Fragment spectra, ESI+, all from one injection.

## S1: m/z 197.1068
ms2 = [(115.0573,142),(127.0556,190,"C10H7+ loss of C3H6N2"),(128.0491,92,"C9H6N+ loss of C4H7N"),(130.0636,89),(130.8890,96),(140.0466,106),(144.0444,116),(145.0614,89),(154.0654,240,"C11H8N+ loss of C2H5N"),(155.0726,214),(181.0774,269,"C12H9N2+ loss of CH4"),(182.0833,1000),(183.0855,178),(197.1087,149,"precursor")]
Best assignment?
C13H13N2+; most likely C13H12N2 as [M+H]+. No structure assigned. tR 3.4 min.
Candidates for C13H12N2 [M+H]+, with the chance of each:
  Ethylbeta-carboline, CCc1nccc2c1[nH]c1ccccc12 (0.15)
  Marinoquinoline G, Cc1c2nccc-2c2ccccc2n1C (0.04)
  4-ethyl-3H-pyrrolo[2,3-c]quinoline, CCc1nc2ccccc2c2cc[nH]c12 (0.03)
  none of these (0.78)

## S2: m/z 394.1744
ms2 = [(120.8384,267),(132.0873,196),(142.8549,249),(149.0226,280),(168.1964,191),(198.0687,227),(227.0694,1000,"C14H11O3+"),(228.0676,196,"C13H10NO3+"),(241.0912,227),(268.0988,209,"C16H14NO3+"),(269.0840,387),(303.1558,196),(323.0659,196),(326.1397,293,"C19H20NO4+ loss of C3H4N2")]
What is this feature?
[M+H]+ of C22H23N3O4; a weak lead is Cc1coc2cc3oc(=O)c(CCC(=O)NCCCn4ccnc4)c(C)c3cc12 or something close to it. Likely class: Coumarins and derivatives. tR 3.5 min.
Candidates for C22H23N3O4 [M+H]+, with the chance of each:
  Cc1coc2cc3oc(=O)c(CCC(=O)NCCCn4ccnc4)c(C)c3cc12 (0.43)
  Cc1coc2c(C)c3oc(=O)c(CC(=O)NCCCn4ccnc4)c(C)c3cc12 (0.08)
  Cc1coc2c1c(C)cc1oc(=O)c(CC(=O)NCCCn3ccnc3)c(C)c12 (0.03)
  none of these (0.46)

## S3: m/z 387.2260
ms2 = [(131.0737,261),(142.0663,256,"C10H8N+"),(164.1147,350),(174.0911,1000,"C11H12NO+"),(176.0928,251),(195.9791,276),(196.1519,266),(199.1032,256),(220.0862,266),(224.1020,286),(226.1477,365),(314.2020,256),(320.1570,256),(370.2058,355,"C22H28NO4+ loss of NH3")]
Identity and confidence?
Tentative composition C22H31N2O4+. tR 3.5 min.

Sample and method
Acquired on: maXis
Preparation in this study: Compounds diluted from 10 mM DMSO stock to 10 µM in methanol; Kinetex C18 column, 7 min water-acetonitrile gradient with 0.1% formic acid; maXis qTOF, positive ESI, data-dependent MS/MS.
Run details: run type: standard; material: natural product library compound MLS000728598; method: Bruker maXis qTOF, positive ESI, C18 reversed phase LC-MS/MS
Title: NIH Natural Products Library
Repository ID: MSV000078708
